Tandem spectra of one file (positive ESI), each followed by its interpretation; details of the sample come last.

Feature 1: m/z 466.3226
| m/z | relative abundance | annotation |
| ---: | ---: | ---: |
| 143.084 | 67 | C11H11+ |
| 149.096 | 64 | C10H13O+ |
| 157.100 | 76 | C12H13+ |
| 158.082 | 85 | C7H12NO3+ (piece *C(C)CCC(=O)NCC(=O)O) |
| 187.148 | 83 | C14H19+ |
| 198.114 | 64 | C10H16NO3+ |
| 199.117 | 66 |  |
| 199.150 | 97 | C15H19+ |
| 201.167 | 92 |  |
| 209.135 | 164 | C16H17+ |
| 211.149 | 81 | C16H19+ |
| 213.165 | 95 | C16H21+ |
| 214.168 | 65 |  |
| 227.145 | 172 | C16H19O+ |
| 250.143 | 81 | C14H20NO3+ |
| 266.140 | 163 | C14H20NO4+ |
| 293.228 | 88 |  |
| 295.208 | 76 |  |
| 319.246 | 90 |  |
| 337.253 | 329 | C24H33O+ loss of C2H11NO5 |
| 338.254 | 74 |  |
| 412.284 | 1000 | C26H38NO3+ loss of 3 H2O |
| 413.289 | 405 |  |
| 414.294 | 106 |  |
| 430.295 | 631 | C26H40NO4+ loss of 2 H2O |
| 431.298 | 250 |  |
| 448.308 | 133 | C26H42NO5+ loss of H2O |
| 466.318 | 183 | C26H44NO6+ precursor |
Interpretation: [M+H]+ of C26H43NO6, probably glycocholic acid, CC(CCC(=O)NCC(=O)O)C1CCC2C3C(O)CC4CC(O)CCC4(C)C3CC(O)C12C. Class: Steroids and steroid derivatives. tR 3.8 min.
Possible structures for C26H43NO6 [M+H]+ (probability): glycocholic acid, CC(CCC(=O)NCC(=O)O)C1CCC2C3C(O)CC4CC(O)CCC4(C)C3CC(O)C12C (88%); something else (12%)

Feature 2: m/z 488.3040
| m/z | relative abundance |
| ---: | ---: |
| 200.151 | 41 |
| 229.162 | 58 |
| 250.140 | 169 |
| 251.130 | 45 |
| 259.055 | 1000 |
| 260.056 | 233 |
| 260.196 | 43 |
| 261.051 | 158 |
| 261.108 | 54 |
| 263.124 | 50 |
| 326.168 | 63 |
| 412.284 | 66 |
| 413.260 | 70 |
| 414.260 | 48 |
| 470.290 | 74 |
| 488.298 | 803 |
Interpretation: Ion formula probably C26H43NNaO6+. A better scan would help confirm this. tR 4.0 min.

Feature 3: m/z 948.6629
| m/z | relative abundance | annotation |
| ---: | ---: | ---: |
| 251.770 | 80 |  |
| 268.128 | 80 | C12H18N3O4+ |
| 337.255 | 144 |  |
| 412.286 | 235 |  |
| 412.341 | 110 | C24H46NO4+ |
| 413.282 | 203 |  |
| 426.311 | 67 |  |
| 428.300 | 56 |  |
| 430.297 | 167 | C26H40NO4+ |
| 431.286 | 84 |  |
| 448.303 | 210 |  |
| 449.307 | 58 |  |
| 466.317 | 187 |  |
| 467.315 | 114 |  |
| 474.194 | 89 |  |
| 483.337 | 236 |  |
| 488.297 | 1000 |  |
| 489.300 | 208 |  |
| 504.258 | 163 |  |
| 505.272 | 69 |  |
| 539.263 | 59 | C26H39N2O10+ |
| 545.255 | 58 | C26H41O12+ |
| 624.357 | 80 | C31H50N3O10+ |
| 669.360 | 59 | C33H53N2O12+ |
| 931.625 | 269 | C52H87N2O12+ loss of NH3 |
| 932.621 | 245 | C51H86N3O12+ loss of CH4 |
| 933.623 | 73 |  |
| 946.547 | 69 |  |
Interpretation: Likely glycocholic acid, CC(CCC(=O)NCC(=O)O)C1CCC2C3C(O)CC4CC(O)CCC4(C)C3CC(O)C12C or a close isomer (C26H43NO6, [2M+NH4]+). This ion alone may not settle the call. tR 4.2 min.

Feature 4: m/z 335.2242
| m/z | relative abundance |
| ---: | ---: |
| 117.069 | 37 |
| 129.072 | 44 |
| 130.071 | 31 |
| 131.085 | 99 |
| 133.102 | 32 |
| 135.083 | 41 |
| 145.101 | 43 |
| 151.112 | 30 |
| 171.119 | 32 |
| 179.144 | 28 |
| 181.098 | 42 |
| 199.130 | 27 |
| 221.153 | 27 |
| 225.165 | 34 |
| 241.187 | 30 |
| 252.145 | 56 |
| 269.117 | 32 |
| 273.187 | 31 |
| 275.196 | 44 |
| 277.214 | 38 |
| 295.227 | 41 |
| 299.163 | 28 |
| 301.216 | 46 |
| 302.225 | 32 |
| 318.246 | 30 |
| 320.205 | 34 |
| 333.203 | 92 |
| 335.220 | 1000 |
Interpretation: Ion formula probably C20H31O4+. tR 5.3 min.

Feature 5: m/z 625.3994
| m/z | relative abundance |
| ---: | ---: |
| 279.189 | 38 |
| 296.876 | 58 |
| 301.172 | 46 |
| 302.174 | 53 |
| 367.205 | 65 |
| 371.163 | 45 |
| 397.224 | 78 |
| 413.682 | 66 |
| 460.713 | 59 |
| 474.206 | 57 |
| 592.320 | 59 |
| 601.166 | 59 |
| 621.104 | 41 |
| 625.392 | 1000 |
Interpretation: Ion formula probably C32H58NaO10+. This ion alone may not settle the call. tR 6.8 min.

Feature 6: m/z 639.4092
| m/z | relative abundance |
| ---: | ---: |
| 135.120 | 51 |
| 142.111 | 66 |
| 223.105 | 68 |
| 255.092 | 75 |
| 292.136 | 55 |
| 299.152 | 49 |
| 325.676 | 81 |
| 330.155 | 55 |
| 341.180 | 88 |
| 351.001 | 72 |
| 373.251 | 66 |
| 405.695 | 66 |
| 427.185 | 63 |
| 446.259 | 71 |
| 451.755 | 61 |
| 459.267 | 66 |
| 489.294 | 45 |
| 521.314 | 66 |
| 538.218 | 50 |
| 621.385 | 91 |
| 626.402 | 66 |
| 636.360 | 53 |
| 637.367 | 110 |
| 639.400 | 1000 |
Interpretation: Ion formula probably C33H60NaO10+. This ion alone may not settle the call. tR 8.1 min.

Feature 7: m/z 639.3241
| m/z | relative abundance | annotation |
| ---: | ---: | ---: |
| 219.177 | 109 | C15H23O+ |
| 422.246 | 46 |  |
| 465.227 | 97 |  |
| 491.203 | 67 |  |
| 492.216 | 45 |  |
| 503.243 | 234 |  |
| 504.249 | 117 |  |
| 505.253 | 49 |  |
| 508.275 | 49 |  |
| 521.259 | 141 |  |
| 535.271 | 54 | C33H35N4O3+ loss of C4H8O3 |
| 539.244 | 63 |  |
| 550.263 | 58 | C35H36NO5+ loss of C2H7N3O |
| 551.264 | 62 | C33H35N4O4+ loss of C4H8O2 |
| 552.275 | 155 | C35H38NO5+ loss of C2H5N3O |
| 553.279 | 1000 | C33H37N4O4+ loss of C4H6O2 |
| 554.283 | 251 |  |
| 555.285 | 89 |  |
| 563.301 | 127 | C35H39N4O3+ loss of C2H4O3 |
| 579.263 | 99 | C34H35N4O5+ loss of C3H8O |
| 580.260 | 69 |  |
| 595.327 | 375 | C36H43N4O4+ loss of CO2 |
| 596.332 | 252 |  |
| 597.330 | 71 |  |
| 621.305 | 106 | C37H41N4O5+ loss of H2O |
| 622.307 | 55 |  |
| 637.447 | 49 |  |
| 639.317 | 739 | C37H43N4O6+ precursor |
Interpretation: Composition C37H43N4O6+; not identified further. Class: Tetrapyrroles and derivatives. A better scan would help confirm this. tR 10.6 min.

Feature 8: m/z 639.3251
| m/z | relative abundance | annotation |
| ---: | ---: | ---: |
| 219.181 | 61 | C9H23N4O2+ |
| 465.226 | 107 |  |
| 480.249 | 48 |  |
| 481.253 | 42 |  |
| 491.207 | 54 |  |
| 494.264 | 47 |  |
| 503.243 | 263 |  |
| 504.244 | 108 |  |
| 521.254 | 151 | C32H33N4O3+ loss of C5H10O3 |
| 522.255 | 42 |  |
| 524.242 | 38 | C33H34NO5+ loss of C4H9N3O |
| 552.270 | 38 |  |
| 553.281 | 938 | C33H37N4O4+ loss of C4H6O2 |
| 554.286 | 397 |  |
| 555.293 | 53 | C33H39N4O4+ loss of C4H4O2 |
| 563.301 | 110 | C35H39N4O3+ loss of C2H4O3 |
| 564.307 | 73 |  |
| 565.239 | 40 |  |
| 565.266 | 40 |  |
| 579.259 | 45 | C34H35N4O5+ loss of C3H8O |
| 580.264 | 61 | C36H38NO6+ loss of CH5N3 |
| 595.326 | 471 | C36H43N4O4+ loss of CO2 |
| 596.329 | 204 |  |
| 597.330 | 180 |  |
| 621.304 | 138 | C37H41N4O5+ loss of H2O |
| 622.314 | 54 |  |
| 639.317 | 1000 | C37H43N4O6+ precursor |
Interpretation: C37H43N4O6+; most likely C37H42N4O6 as [M+H]+. No structure assigned. Class: Tetrapyrroles and derivatives. tR 10.6 min.

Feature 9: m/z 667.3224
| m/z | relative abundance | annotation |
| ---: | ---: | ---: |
| 422.247 | 56 |  |
| 451.212 | 45 |  |
| 465.229 | 100 |  |
| 466.235 | 65 |  |
| 492.216 | 47 |  |
| 503.245 | 224 |  |
| 504.249 | 84 |  |
| 521.255 | 86 | C32H33N4O3+ loss of C6H10O4 |
| 522.260 | 37 |  |
| 536.315 | 46 | C36H42NO3+ loss of C2HN3O4 |
| 538.258 | 73 |  |
| 547.235 | 56 | C33H31N4O4+ loss of C5H12O3 |
| 563.304 | 170 |  |
| 564.307 | 69 |  |
| 565.246 | 127 | C33H33N4O5+ loss of C5H10O2 |
| 566.252 | 62 |  |
| 580.306 | 215 |  |
| 581.303 | 97 |  |
| 589.281 | 83 | C36H37N4O4+ loss of C2H6O3 |
| 590.286 | 55 |  |
| 607.263 | 59 |  |
| 608.290 | 44 |  |
| 621.308 | 58 | C37H41N4O5+ loss of CH2O2 |
| 622.313 | 44 |  |
| 623.320 | 39 | C37H43N4O5+ loss of CO2 |
| 649.303 | 152 | C38H41N4O6+ loss of H2O |
| 650.305 | 57 |  |
| 667.315 | 1000 | C38H43N4O7+ precursor |
Interpretation: Ion formula probably C38H43N4O7+. tR 11.2 min.

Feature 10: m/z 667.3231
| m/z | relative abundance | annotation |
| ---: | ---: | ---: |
| 421.238 | 36 |  |
| 422.246 | 62 |  |
| 465.230 | 90 |  |
| 466.234 | 67 |  |
| 492.217 | 56 |  |
| 503.245 | 204 |  |
| 504.249 | 87 |  |
| 521.256 | 103 | C32H33N4O3+ loss of C6H10O4 |
| 522.260 | 48 |  |
| 535.308 | 37 |  |
| 536.313 | 56 | C36H42NO3+ loss of C2HN3O4 |
| 538.258 | 77 |  |
| 547.234 | 76 | C33H31N4O4+ loss of C5H12O3 |
| 548.240 | 61 |  |
| 563.302 | 166 |  |
| 564.306 | 77 |  |
| 565.246 | 144 | C33H33N4O5+ loss of C5H10O2 |
| 566.247 | 55 |  |
| 580.306 | 227 |  |
| 581.308 | 97 |  |
| 589.280 | 85 | C36H37N4O4+ loss of C2H6O3 |
| 590.286 | 64 |  |
| 607.284 | 60 |  |
| 621.307 | 50 | C37H41N4O5+ loss of CH2O2 |
| 623.321 | 44 | C37H43N4O5+ loss of CO2 |
| 649.302 | 157 | C38H41N4O6+ loss of H2O |
| 650.304 | 64 |  |
| 667.314 | 1000 | C38H43N4O7+ precursor |
Interpretation: Ion formula probably C38H43N4O7+. tR 11.2 min.

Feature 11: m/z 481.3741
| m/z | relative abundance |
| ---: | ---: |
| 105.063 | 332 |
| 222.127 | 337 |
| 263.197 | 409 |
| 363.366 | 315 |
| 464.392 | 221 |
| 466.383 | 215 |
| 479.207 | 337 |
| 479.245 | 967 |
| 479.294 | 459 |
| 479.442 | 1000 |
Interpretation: Ion formula probably C27H54NaO3S+. This ion alone may not settle the call. tR 12.6 min.

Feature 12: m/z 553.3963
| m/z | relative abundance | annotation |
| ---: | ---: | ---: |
| 263.199 | 13 |  |
| 282.276 | 8 |  |
| 313.178 | 166 | C15H30NaO3S+ |
| 314.184 | 31 |  |
| 315.176 | 8 |  |
| 550.634 | 8 |  |
| 551.628 | 10 |  |
| 553.390 | 1000 | C30H58NaO5S+ precursor |
Interpretation: Ion formula probably C30H58NaO5S+. tR 12.7 min.
Possible structures for C30H58O5S [M+Na]+ (probability): Didodecyl 3,3'-sulphinylbispropionate, CCCCCCCCCCCCOC(=O)CC[S+]([O-])CCC(=O)OCCCCCCCCCCCC (37%); something else (63%)

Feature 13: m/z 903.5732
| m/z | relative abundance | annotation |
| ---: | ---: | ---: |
| 503.246 | 159 |  |
| 521.254 | 65 |  |
| 522.255 | 66 |  |
| 533.261 | 64 | C31H37N2O6+ |
| 536.240 | 50 |  |
| 537.249 | 138 | C32H33N4O4+ |
| 538.255 | 412 |  |
| 539.263 | 179 |  |
| 545.211 | 67 | C34H29N2O5+ |
| 565.245 | 298 | C33H33N4O5+ |
| 566.250 | 119 |  |
| 567.253 | 97 | C34H35N2O6+ |
| 581.278 | 67 | C34H37N4O5+ |
| 592.255 | 52 |  |
| 605.238 | 103 | C35H33N4O6+ |
| 606.242 | 98 | C37H36NO7+ |
| 607.254 | 95 | C35H35N4O6+ |
| 608.263 | 61 | C37H38NO7+ |
| 623.250 | 139 | C35H35N4O7+ |
| 624.249 | 67 |  |
| 625.266 | 401 | C35H37N4O7+ |
| 626.272 | 217 |  |
| 627.265 | 63 |  |
| 885.548 | 62 | C55H73N4O6+ loss of H2O |
| 900.610 | 69 |  |
| 900.633 | 49 |  |
| 901.549 | 145 |  |
| 903.562 | 1000 | C55H75N4O7+ precursor |
Interpretation: Tentatively C=Cc1c(C)c2cc3nc(c4c5nc(cc6[nH]c(cc1[nH]2)c(C)c6CC)C(C)=C5C(=O)OC4(O)C(=O)OC)C(CCC(=O)OCC=C(C)CCCC(C)CCCC(C)CCCC(C)C)C3C or a related isomer (C55H74N4O7, [M+H]+). A better scan would help confirm this. tR 12.8 min.
Possible structures for C55H74N4O7 [M+H]+ (probability): C=Cc1c(C)c2cc3nc(c4c5nc(cc6[nH]c(cc1[nH]2)c(C)c6CC)C(C)=C5C(=O)OC4(O)C(=O)OC)C(CCC(=O)OCC=C(C)CCCC(C)CCCC(C)CCCC(C)C)C3C (55%); something else (45%)

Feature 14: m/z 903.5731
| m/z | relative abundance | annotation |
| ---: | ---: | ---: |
| 476.265 | 61 |  |
| 492.258 | 56 |  |
| 494.255 | 71 |  |
| 503.244 | 146 |  |
| 521.255 | 135 |  |
| 537.250 | 230 | C32H33N4O4+ |
| 538.256 | 405 |  |
| 539.263 | 207 |  |
| 540.259 | 60 |  |
| 547.232 | 69 | C33H31N4O4+ |
| 563.229 | 64 | C33H31N4O5+ |
| 565.244 | 405 | C33H33N4O5+ |
| 566.250 | 179 |  |
| 581.279 | 91 | C34H37N4O5+ |
| 582.285 | 59 | C36H40NO6+ |
| 605.246 | 62 | C35H33N4O6+ |
| 606.248 | 130 | C37H36NO7+ |
| 607.250 | 178 |  |
| 608.255 | 87 |  |
| 623.249 | 122 | C35H35N4O7+ |
| 625.266 | 623 | C35H37N4O7+ |
| 626.266 | 216 |  |
| 627.277 | 87 | C35H39N4O7+ |
| 885.557 | 71 | C55H73N4O6+ loss of H2O |
| 886.554 | 81 |  |
| 901.542 | 80 |  |
| 901.653 | 85 |  |
| 903.565 | 1000 | C55H75N4O7+ precursor |
Interpretation: Tentatively C=Cc1c(C)c2cc3nc(c4c5nc(cc6[nH]c(cc1[nH]2)c(C)c6CC)C(C)=C5C(=O)OC4(O)C(=O)OC)C(CCC(=O)OCC=C(C)CCCC(C)CCCC(C)CCCC(C)C)C3C or a related isomer (C55H74N4O7, [M+H]+). A better scan would help confirm this. tR 12.8 min.
Possible structures for C55H74N4O7 [M+H]+ (probability): C=Cc1c(C)c2cc3nc(c4c5nc(cc6[nH]c(cc1[nH]2)c(C)c6CC)C(C)=C5C(=O)OC4(O)C(=O)OC)C(CCC(=O)OCC=C(C)CCCC(C)CCCC(C)CCCC(C)C)C3C (54%); something else (46%)

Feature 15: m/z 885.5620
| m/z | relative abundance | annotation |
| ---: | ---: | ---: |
| 515.243 | 125 |  |
| 531.240 | 248 | C33H31N4O3+ |
| 532.241 | 68 |  |
| 535.267 | 289 |  |
| 536.270 | 161 |  |
| 547.237 | 90 | C33H31N4O4+ |
| 548.254 | 126 | C34H34N3O4+ |
| 549.254 | 213 | C33H33N4O4+ |
| 557.428 | 73 |  |
| 559.239 | 146 | C34H31N4O4+ |
| 560.233 | 78 |  |
| 575.262 | 159 | C35H35N4O4+ |
| 590.249 | 64 | C37H36NO6+ |
| 591.256 | 454 |  |
| 592.266 | 186 | C37H38NO6+ |
| 593.270 | 97 |  |
| 606.247 | 67 |  |
| 607.252 | 203 | C35H35N4O6+ |
| 608.263 | 264 |  |
| 609.269 | 382 | C35H37N4O6+ |
| 610.272 | 213 |  |
| 611.273 | 98 |  |
| 633.311 | 96 | C38H41N4O5+ |
| 775.525 | 153 |  |
| 867.546 | 130 | C55H71N4O5+ loss of H2O |
| 871.570 | 69 |  |
| 883.528 | 81 |  |
| 885.550 | 1000 | C55H73N4O6+ precursor |
Interpretation: Ion formula probably C55H73N4O6+. This ion alone may not settle the call. tR 12.9 min.

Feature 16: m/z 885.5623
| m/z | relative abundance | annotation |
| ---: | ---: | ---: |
| 516.244 | 117 |  |
| 529.253 | 113 |  |
| 531.236 | 538 | C33H31N4O3+ |
| 532.237 | 233 |  |
| 533.279 | 107 |  |
| 535.264 | 238 |  |
| 536.268 | 128 | C37H34N3O+ |
| 547.236 | 170 | C33H31N4O4+ |
| 548.240 | 127 | C35H34NO5+ |
| 549.245 | 201 |  |
| 550.255 | 118 | C35H36NO5+ |
| 559.231 | 146 | C34H31N4O4+ |
| 560.237 | 106 | C36H34NO5+ |
| 575.264 | 185 | C35H35N4O4+ |
| 576.262 | 108 |  |
| 591.257 | 1000 | C35H35N4O5+ |
| 592.258 | 399 |  |
| 606.244 | 133 |  |
| 607.250 | 247 | C35H35N4O6+ |
| 608.262 | 357 |  |
| 609.269 | 720 | C35H37N4O6+ |
| 610.272 | 300 |  |
| 775.528 | 112 |  |
| 882.521 | 131 |  |
| 882.646 | 101 |  |
| 883.604 | 153 |  |
| 883.660 | 99 |  |
| 883.850 | 98 |  |
Interpretation: Ion formula probably C55H73N4O6+. This ion alone may not settle the call. tR 12.9 min.

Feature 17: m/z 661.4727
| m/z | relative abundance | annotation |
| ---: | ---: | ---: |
| 121.071 | 15 |  |
| 139.085 | 18 |  |
| 151.078 | 25 |  |
| 179.069 | 54 |  |
| 197.080 | 34 |  |
| 207.063 | 33 |  |
| 225.075 | 118 |  |
| 226.080 | 29 |  |
| 304.168 | 18 |  |
| 307.080 | 18 |  |
| 377.193 | 19 | C19H30NaO6+ |
| 378.196 | 21 |  |
| 419.205 | 25 | C21H32NaO7+ |
| 435.262 | 15 |  |
| 437.212 | 79 | C21H34NaO8+ |
| 438.216 | 25 |  |
| 489.320 | 34 | C27H46NaO6+ loss of C10H20O2 |
| 490.322 | 31 |  |
| 549.340 | 174 | C29H50NaO8+ loss of C8H16 |
| 550.343 | 82 |  |
| 551.341 | 20 |  |
| 601.437 | 24 |  |
| 602.449 | 31 |  |
| 657.483 | 16 |  |
| 658.287 | 16 |  |
| 658.502 | 38 |  |
| 659.496 | 71 |  |
| 661.466 | 1000 | C37H66NaO8+ precursor |
Interpretation: Ion formula probably C37H66NaO8+. tR 13.0 min.

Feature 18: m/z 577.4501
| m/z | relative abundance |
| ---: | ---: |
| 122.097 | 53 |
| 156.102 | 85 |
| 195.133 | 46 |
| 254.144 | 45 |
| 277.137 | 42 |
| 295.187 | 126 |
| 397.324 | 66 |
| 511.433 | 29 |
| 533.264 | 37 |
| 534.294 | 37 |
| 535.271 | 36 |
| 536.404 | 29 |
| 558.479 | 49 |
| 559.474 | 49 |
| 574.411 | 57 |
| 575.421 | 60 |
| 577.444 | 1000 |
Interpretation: Ion formula probably C35H61O6+. A better scan would help confirm this. tR 13.0 min.

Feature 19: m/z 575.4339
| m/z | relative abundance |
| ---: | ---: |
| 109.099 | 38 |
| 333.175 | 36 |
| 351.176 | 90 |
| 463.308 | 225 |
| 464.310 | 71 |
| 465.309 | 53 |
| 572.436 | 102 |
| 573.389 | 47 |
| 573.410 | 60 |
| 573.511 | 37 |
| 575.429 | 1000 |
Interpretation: C33H60NaO6+; most likely C33H60O6 as [M+Na]+. No structure assigned. tR 13.2 min.

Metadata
Source: Cyanobacteria
MS platform: maXis
Preparation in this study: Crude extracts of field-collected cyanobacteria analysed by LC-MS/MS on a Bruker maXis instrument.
Method: maXis LC-MS/MS
Material: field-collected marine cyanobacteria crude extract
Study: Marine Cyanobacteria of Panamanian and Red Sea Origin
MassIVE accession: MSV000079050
